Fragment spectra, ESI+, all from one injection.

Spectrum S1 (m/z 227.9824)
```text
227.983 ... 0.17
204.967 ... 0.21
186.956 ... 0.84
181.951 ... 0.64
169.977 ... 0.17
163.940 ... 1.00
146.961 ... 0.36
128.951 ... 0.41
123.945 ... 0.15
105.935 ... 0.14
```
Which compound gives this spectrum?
Likely inorganic or metal-containing ion. Estimated probability 0.80. It comes off at 363 s.

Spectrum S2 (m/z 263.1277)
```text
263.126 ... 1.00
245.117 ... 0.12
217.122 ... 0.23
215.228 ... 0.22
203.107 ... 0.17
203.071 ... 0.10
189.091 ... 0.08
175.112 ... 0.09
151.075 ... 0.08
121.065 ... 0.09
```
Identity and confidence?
Losses from the precursor: H2O to 245.117, CH2O2 to 217.122, C2H4O2 to 203.107. Low-mass fragments fit 121.065 C8H9O+. Formula: undetermined. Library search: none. It comes off at 365 s.

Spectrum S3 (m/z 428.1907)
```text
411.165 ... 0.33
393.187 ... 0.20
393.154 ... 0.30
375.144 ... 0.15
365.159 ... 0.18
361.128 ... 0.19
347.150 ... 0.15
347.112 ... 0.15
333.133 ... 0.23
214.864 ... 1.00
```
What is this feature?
Losses from the precursor: NH3 to 411.165, H2O + NH3 to 393.154. Peaks explained: 411.165 C20H27O9+, 393.154 C20H25O8+, 333.133 C18H21O6+. Ion C20H30NO9+, likely [M+NH4]+ of C20H26O9; structure open. Estimated probability 0.93. It comes off at 365 s.

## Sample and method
Source given for the study: environmental samples
Method: laboratory 8
Extract: PPL solid-phase extraction
Material: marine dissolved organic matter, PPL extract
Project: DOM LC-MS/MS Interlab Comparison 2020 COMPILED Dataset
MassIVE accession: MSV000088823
